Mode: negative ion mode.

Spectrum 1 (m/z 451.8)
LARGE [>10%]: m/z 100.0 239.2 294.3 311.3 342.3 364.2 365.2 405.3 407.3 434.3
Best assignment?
Likely multiply charged ion. This ion alone may not settle the call. Confidence 0.90. The spectrum may be mixed. Eluted at 613 s.

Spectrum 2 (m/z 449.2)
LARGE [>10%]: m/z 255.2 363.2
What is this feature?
Likely multiply charged ion. This ion alone may not settle the call. Confidence 0.90. The spectrum may be mixed. Eluted at 492 s.

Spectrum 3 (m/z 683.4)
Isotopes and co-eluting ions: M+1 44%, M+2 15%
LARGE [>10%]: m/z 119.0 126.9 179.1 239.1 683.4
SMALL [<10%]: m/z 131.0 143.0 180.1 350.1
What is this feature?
Tentative composition C37H63O11-. This ion alone may not settle the call. Confidence 0.67. Eluted at 524 s.

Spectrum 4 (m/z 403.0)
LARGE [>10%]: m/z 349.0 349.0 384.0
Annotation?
Likely multiply charged ion. This ion alone may not settle the call. Confidence 0.90. Eluted at 488 s.

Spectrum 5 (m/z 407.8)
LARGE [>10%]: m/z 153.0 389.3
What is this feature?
Likely multiply charged ion. This ion alone may not settle the call. Confidence 0.90. The spectrum may be mixed. Eluted at 588 s.

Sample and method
Organism: Asparagopsis taxiformis
Mass spectrometer: Bruker timsTOF
Preparation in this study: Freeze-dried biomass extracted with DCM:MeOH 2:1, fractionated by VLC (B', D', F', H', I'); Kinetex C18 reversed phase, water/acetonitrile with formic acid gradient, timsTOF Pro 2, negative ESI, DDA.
This injection: time: Summer; sampling year: 2023; material: gametophyte thalli; fractiontype: H'
Title: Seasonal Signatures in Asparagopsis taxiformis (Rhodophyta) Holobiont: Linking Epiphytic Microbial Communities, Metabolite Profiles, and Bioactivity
